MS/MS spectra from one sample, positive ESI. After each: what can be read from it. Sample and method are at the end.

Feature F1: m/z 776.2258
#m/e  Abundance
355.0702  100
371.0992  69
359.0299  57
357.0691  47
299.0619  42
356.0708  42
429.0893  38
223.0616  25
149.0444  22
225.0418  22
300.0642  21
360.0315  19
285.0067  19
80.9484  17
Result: Likely siloxane background ion. This scan alone may not settle the call. Eluted at 10.0 min.

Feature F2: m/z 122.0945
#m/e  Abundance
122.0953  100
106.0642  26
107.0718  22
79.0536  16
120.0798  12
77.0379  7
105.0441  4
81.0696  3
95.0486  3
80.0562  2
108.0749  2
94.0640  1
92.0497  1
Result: C8H12N+; most likely C8H11N as [M+H]+. No structure assigned. Eluted at 12.2 min.
Assigned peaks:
  m/z 77.0379 C6H5+ (C2H7N lost)
  m/z 79.0536 C6H7+ (C2H5N lost)
  m/z 81.0696 C6H9+ (C2H3N lost)
  m/z 92.0497 C6H6N+ (C2H6 lost)
  m/z 94.0640 C6H8N+ (C2H4 lost)
  m/z 106.0642 C7H8N+ (CH4 lost)
  m/z 122.0953 precursor
Chance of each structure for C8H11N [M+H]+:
  2,4,6-Trimethylpyridine, Cc1cc(C)nc(C)c1 (0.21)
  3,5-Xylidine, Cc1cc(C)cc(N)c1 (0.04)
  2,3-Xylidine, Cc1cccc(N)c1C (0.03)
  2,4-Dimethylaniline, Cc1ccc(N)c(C)c1 (0.03)
  not listed (0.69)

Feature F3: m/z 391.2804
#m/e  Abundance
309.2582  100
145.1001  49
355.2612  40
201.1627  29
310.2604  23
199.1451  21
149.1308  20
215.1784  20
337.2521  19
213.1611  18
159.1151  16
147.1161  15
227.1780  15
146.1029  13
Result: C24H39O4+; most likely C24H38O4 as [M+H]+. No structure assigned. Class: Steroids and steroid derivatives. This scan alone may not settle the call. Eluted at 5.6 min.
Assigned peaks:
  m/z 145.1001 C11H13+
  m/z 147.1161 C11H15+
  m/z 149.1308 C11H17+
  m/z 159.1151 C12H15+
  m/z 199.1451 C15H19+
  m/z 201.1627 C15H21+
  m/z 213.1611 C16H21+
  m/z 215.1784 C16H23+
  m/z 227.1780 C17H23+
  m/z 309.2582 C23H33+ (CH6O4 lost)
  m/z 337.2521 C24H33O+ (3 H2O lost)
  m/z 355.2612 C24H35O2+ (2 H2O lost)
Chance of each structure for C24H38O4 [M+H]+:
  Apocholic acid, CC(CCC(=O)O)C1CCC2=C3CCC4CC(O)CCC4(C)C3CC(O)C21C (0.30)
  CC(CCC(=O)O)C1CCC2C3CCC4CCCCC4(C)C3C(=O)C(O)C12C (0.06)
  3beta-Hydroxy-11-oxo-5beta-cholan-24-oic Acid, CC(CCC(=O)O)C1CCC2C3CCC4CC(O)CCC4(C)C3C(=O)CC12C (0.05)
  3a,7k-chenodeoxy-cholic-acid, CC(CCC(=O)O)C1CCC2C3C(=O)CC4CC(O)CCC4(C)C3CCC12C (0.03)
  not listed (0.56)

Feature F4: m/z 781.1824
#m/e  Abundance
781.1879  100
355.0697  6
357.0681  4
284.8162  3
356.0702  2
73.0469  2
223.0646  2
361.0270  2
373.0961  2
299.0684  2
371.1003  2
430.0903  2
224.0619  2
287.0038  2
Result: Likely siloxane background ion. This scan alone may not settle the call. Eluted at 10.0 min.

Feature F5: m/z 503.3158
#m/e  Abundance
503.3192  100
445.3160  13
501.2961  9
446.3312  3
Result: C24H48NaO9+; most likely C24H48O9 as [M+Na]+. No structure assigned. This scan alone may not settle the call. Eluted at 6.6 min.
Chance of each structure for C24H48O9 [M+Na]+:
  CCCCCCCCCCOCCOCCOCCOCCOCCOCCOCC(=O)O (0.29)
  not listed (0.71)

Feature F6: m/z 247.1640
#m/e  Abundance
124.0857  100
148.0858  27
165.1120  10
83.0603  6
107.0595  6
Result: Ion formula probably C12H19N6+. Eluted at 11.0 min.
Assigned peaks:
  m/z 83.0603 C4H7N2+
  m/z 107.0595 C6H7N2+
  m/z 124.0857 C6H10N3+
  m/z 148.0858 C8H10N3+ (C4H9N3 lost)
  m/z 165.1120 C8H13N4+ (C4H6N2 lost)

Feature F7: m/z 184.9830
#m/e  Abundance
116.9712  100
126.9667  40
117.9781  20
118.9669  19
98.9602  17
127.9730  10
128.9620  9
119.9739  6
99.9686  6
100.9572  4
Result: Likely inorganic or metal-containing ion. Eluted at 12.2 min.

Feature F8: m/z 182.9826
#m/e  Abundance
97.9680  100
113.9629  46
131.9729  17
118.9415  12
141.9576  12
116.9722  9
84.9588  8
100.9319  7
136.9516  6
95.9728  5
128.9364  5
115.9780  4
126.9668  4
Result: Likely inorganic or metal-containing ion. Eluted at 12.4 min.

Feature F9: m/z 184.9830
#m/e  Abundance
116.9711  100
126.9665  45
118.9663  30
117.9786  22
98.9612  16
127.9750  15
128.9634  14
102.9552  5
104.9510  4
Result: Likely inorganic or metal-containing ion. Eluted at 11.0 min.

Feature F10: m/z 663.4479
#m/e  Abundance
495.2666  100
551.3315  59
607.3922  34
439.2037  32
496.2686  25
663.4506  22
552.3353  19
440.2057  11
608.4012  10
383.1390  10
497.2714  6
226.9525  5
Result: [M+H]+ of C42H63O4P, probably Tris(2,4-di-tert-butylphenyl)phosphate, CC(C)(C)c1ccc(OP(=O)(Oc2ccc(C(C)(C)C)cc2C(C)(C)C)Oc2ccc(C(C)(C)C)cc2C(C)(C)C)c(C(C)(C)C)c1. Class: Organic phosphoric acids and derivatives. Eluted at 11.3 min.
Assigned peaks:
  m/z 383.1390 C22H24O4P+
  m/z 439.2037 C26H32O4P+
  m/z 495.2666 C30H40O4P+
  m/z 551.3315 C34H48O4P+
  m/z 607.3922 C38H56O4P+ (C4H8 lost)
  m/z 663.4506 precursor
Chance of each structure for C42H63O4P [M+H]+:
  Tris(2,4-di-tert-butylphenyl)phosphate, CC(C)(C)c1ccc(OP(=O)(Oc2ccc(C(C)(C)C)cc2C(C)(C)C)Oc2ccc(C(C)(C)C)cc2C(C)(C)C)c(C(C)(C)C)c1 (0.84)
  not listed (0.16)

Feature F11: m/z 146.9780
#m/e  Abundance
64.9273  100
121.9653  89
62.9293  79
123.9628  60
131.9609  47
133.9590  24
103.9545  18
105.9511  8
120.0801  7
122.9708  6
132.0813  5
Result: Likely inorganic or metal-containing ion. Eluted at 12.1 min.

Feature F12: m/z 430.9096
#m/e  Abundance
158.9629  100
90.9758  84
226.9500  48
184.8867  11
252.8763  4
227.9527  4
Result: Likely inorganic or metal-containing ion. Eluted at 12.1 min.

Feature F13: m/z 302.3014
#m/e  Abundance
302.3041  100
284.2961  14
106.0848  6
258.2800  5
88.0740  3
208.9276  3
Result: Ion formula probably C18H40NO2+. Eluted at 5.9 min.
Assigned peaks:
  m/z 88.0740 C4H10NO+
  m/z 106.0848 C4H12NO2+
  m/z 258.2800 C16H36NO+ (C2H4O lost)
  m/z 284.2961 C18H38NO+ (H2O lost)
  m/z 302.3041 precursor

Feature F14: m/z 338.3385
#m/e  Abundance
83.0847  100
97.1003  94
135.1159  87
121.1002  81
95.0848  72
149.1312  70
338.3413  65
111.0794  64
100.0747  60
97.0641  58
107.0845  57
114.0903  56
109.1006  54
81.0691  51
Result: Ion formula probably C22H44NO+. Eluted at 9.2 min.
Assigned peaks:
  m/z 81.0691 C6H9+
  m/z 83.0847 C6H11+
  m/z 95.0848 C7H11+
  m/z 97.0641 C6H9O+
  m/z 97.1003 C7H13+
  m/z 100.0747 C5H10NO+
  m/z 107.0845 C8H11+
  m/z 109.1006 C8H13+
  m/z 111.0794 C7H11O+
  m/z 114.0903 C6H12NO+
  m/z 121.1002 C9H13+
  m/z 135.1159 C10H15+
  m/z 149.1312 C11H17+
  m/z 338.3413 precursor

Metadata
Organism: Mus musculus
MS platform: maXis
Run details: treatment: activating DREADD virus with C21; time: day 10 final; material: cecal contents; genotype: TH-Cre
Accession: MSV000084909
